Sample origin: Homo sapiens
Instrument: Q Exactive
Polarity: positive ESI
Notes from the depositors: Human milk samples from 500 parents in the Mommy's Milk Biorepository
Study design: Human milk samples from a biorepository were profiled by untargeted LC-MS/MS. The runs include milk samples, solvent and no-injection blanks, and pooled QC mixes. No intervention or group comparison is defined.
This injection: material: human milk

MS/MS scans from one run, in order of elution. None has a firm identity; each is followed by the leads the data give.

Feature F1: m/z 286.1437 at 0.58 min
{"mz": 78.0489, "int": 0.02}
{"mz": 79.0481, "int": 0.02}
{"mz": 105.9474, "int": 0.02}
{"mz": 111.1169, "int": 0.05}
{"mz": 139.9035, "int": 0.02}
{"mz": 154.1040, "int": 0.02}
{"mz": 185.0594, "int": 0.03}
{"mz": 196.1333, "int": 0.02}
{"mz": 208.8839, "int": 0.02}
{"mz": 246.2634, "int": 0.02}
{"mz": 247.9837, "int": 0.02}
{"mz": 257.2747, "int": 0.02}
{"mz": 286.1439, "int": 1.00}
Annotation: Best ion formula, uncertain: C17H20NO3+. This scan alone may not settle the call.

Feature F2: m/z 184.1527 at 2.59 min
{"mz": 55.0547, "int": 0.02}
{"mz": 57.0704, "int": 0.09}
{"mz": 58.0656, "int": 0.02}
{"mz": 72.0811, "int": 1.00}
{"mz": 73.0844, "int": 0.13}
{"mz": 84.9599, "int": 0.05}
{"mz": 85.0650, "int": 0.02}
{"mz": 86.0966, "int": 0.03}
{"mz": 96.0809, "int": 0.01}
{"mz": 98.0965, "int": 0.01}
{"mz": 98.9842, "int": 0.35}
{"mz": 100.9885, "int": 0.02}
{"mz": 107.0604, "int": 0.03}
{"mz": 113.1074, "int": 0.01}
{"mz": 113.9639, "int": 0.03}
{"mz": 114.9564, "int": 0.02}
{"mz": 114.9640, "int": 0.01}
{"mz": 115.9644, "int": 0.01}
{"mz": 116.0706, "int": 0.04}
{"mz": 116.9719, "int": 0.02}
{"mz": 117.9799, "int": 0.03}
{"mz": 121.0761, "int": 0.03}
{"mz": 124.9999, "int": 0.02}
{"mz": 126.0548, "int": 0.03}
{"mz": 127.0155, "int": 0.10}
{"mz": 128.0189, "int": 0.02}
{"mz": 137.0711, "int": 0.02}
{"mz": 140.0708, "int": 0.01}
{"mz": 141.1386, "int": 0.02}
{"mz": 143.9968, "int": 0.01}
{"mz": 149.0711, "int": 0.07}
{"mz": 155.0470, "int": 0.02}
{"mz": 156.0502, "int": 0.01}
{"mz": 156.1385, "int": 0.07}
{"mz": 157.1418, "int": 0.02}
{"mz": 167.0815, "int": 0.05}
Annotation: C10H19N2O+; most likely C10H18N2O as [M+H]+. No structure assigned. What was isolated is the M+1 isotope of that ion.

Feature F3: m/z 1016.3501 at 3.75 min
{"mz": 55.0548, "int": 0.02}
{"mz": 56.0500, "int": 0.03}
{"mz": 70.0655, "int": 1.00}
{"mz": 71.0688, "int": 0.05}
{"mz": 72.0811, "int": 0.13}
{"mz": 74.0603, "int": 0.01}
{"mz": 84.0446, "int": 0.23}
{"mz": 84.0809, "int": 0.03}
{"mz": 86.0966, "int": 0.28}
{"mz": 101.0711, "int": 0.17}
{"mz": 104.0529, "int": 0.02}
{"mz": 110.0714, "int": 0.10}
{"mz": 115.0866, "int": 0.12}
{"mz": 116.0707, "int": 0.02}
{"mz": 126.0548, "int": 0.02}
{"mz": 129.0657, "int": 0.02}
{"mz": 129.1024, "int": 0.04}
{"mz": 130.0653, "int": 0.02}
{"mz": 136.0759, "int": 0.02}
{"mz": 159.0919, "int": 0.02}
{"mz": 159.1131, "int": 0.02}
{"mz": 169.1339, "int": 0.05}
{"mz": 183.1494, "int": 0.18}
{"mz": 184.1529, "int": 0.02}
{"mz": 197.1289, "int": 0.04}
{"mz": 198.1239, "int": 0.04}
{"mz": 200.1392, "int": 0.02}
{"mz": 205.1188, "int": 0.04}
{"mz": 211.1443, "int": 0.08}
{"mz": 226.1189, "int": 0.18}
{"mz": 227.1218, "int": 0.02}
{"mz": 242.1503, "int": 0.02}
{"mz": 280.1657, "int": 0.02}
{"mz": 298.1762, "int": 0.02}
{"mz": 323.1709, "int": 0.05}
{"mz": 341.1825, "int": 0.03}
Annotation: Low-mass fragments fit 115.0866 C5H11N2O+, 110.0714 C5H8N3+, 101.0711 C4H9N2O+, 86.0966 C5H12N+, 84.0446 C4H6NO+, 72.0811 C4H10N+, 70.0655 C4H8N+. Possible markers: 86.0966 (leucine or isoleucine immonium), 84.0446 (glutamate or glutamine fragment), 70.0655 (proline immonium).

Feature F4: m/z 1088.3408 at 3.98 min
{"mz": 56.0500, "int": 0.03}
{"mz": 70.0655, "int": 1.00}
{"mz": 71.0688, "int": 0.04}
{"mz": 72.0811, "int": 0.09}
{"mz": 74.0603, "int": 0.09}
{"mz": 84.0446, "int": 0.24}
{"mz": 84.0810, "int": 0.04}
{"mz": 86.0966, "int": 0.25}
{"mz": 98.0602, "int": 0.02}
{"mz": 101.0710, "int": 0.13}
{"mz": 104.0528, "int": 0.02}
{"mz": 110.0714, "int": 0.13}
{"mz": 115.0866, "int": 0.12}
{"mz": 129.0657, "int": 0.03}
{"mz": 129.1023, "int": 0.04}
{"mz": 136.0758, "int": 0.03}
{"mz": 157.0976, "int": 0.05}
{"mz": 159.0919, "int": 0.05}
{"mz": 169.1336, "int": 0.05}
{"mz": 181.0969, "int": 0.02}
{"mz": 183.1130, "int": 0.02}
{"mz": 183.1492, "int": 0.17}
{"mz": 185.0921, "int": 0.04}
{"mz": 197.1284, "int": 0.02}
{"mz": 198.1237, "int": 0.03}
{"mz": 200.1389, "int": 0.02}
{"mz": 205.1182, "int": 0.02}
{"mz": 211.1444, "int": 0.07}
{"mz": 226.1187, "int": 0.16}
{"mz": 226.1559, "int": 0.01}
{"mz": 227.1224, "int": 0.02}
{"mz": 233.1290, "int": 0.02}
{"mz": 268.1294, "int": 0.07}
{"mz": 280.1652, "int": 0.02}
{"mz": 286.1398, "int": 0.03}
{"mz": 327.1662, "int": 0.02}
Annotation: Low-mass fragments fit 169.1336 C9H17N2O+, 115.0866 C5H11N2O+, 110.0714 C5H8N3+, 101.0710 C4H9N2O+, 86.0966 C5H12N+, 84.0446 C4H6NO+, 74.0603 C3H8NO+, 72.0811 C4H10N+, 70.0655 C4H8N+. Possible markers: 86.0966 (leucine or isoleucine immonium), 84.0446 (glutamate or glutamine fragment), 70.0655 (proline immonium).

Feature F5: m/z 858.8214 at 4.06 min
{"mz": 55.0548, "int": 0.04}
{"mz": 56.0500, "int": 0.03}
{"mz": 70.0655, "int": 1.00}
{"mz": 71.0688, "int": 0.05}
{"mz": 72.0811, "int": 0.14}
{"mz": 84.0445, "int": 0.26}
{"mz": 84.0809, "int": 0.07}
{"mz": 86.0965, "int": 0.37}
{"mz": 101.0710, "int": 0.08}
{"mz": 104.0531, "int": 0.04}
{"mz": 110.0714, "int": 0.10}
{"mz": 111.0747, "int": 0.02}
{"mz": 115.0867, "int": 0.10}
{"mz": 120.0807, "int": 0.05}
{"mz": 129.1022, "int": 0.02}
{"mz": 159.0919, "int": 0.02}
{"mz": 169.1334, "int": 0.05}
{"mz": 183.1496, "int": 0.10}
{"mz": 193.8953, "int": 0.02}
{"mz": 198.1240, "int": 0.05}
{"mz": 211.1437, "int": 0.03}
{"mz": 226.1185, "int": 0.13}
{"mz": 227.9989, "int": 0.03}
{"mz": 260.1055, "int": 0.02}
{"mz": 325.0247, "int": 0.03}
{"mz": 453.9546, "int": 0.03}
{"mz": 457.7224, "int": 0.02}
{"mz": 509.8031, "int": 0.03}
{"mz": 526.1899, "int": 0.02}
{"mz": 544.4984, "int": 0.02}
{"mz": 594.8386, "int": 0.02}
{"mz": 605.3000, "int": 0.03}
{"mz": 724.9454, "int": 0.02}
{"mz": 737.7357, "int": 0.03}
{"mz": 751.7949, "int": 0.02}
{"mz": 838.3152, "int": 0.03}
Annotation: Low-mass fragments fit 115.0867 C5H11N2O+, 110.0714 C5H8N3+, 101.0710 C4H9N2O+, 86.0965 C5H12N+, 84.0809 C5H10N+, 84.0445 C4H6NO+, 72.0811 C4H10N+, 70.0655 C4H8N+. Possible markers: 86.0965 (leucine or isoleucine immonium), 84.0445 (glutamate or glutamine fragment), 70.0655 (proline immonium).

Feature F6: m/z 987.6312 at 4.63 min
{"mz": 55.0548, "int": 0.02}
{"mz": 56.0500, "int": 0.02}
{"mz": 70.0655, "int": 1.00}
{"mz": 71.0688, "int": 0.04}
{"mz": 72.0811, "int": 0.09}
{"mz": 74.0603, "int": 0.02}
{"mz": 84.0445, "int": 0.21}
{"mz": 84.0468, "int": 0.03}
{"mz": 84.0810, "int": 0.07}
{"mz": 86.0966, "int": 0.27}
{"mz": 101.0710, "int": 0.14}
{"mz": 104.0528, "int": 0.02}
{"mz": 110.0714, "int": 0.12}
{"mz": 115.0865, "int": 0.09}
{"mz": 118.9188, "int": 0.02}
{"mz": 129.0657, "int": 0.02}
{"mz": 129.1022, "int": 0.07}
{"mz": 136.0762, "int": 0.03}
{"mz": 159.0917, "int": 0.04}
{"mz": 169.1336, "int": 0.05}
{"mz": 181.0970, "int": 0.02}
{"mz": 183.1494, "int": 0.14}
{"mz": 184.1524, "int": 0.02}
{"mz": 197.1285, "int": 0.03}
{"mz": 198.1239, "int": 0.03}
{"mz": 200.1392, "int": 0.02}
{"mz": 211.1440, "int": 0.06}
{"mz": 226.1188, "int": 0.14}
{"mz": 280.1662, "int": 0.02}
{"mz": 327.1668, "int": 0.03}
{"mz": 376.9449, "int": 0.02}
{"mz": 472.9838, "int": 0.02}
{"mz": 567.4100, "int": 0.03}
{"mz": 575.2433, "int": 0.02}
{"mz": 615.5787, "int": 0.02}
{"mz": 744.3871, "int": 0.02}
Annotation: Low-mass fragments fit 129.1022 C6H13N2O+, 115.0865 C5H11N2O+, 110.0714 C5H8N3+, 101.0710 C4H9N2O+, 86.0966 C5H12N+, 84.0810 C5H10N+, 84.0445 C4H6NO+, 72.0811 C4H10N+, 70.0655 C4H8N+. Possible markers: 86.0966 (leucine or isoleucine immonium), 84.0445 (glutamate or glutamine fragment), 70.0655 (proline immonium).
